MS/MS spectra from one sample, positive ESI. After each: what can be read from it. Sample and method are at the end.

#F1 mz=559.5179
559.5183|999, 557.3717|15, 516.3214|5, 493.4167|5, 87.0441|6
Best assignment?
Best ion formula, uncertain: C34H68N2NaO2+. This ion alone may not settle the call. Retention time: 10.4 min.

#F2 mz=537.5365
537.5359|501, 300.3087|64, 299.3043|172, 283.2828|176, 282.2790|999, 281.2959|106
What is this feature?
[M+H]+ of C34H68N2O2; a weak lead is N-[2-(hexadecanoylamino)ethyl]hexadecanamide, CCCCCCCCCCCCCCCC(=O)NCCNC(=O)CCCCCCCCCCCCCCC or something close to it. Class: Fatty Acyls. Retention time: 10.4 min.
Fragment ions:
- 281.2959 C18H37N2+
- 282.2790 C18H36NO+
- 299.3043 C18H39N2O+
- 537.5359 C34H69N2O2+ (precursor)
Possible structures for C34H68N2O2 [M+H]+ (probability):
- N-[2-(hexadecanoylamino)ethyl]hexadecanamide, CCCCCCCCCCCCCCCC(=O)NCCNC(=O)CCCCCCCCCCCCCCC 0.67
- something else 0.33

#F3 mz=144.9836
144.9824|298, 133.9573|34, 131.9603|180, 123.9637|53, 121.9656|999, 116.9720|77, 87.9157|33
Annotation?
Likely inorganic or metal-containing ion. Retention time: 10.4 min.

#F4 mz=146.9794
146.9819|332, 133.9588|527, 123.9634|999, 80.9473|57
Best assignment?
Likely inorganic or metal-containing ion. Retention time: 10.5 min.

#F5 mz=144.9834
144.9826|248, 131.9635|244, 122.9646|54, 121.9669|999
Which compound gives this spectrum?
Best ion formula, uncertain: C5H2N2NaS+. The call may need more than this one scan. Much of the strong signal is not assigned to this ion. Retention time: 10.5 min.

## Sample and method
Species: Homo sapiens
Mass spectrometer: maXis
Study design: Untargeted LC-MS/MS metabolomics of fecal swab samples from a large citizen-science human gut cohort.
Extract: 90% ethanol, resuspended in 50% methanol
Clinical group: unhealthy (not otherwise specified)
Material: feces
Data set: AmericanGut3K dataset
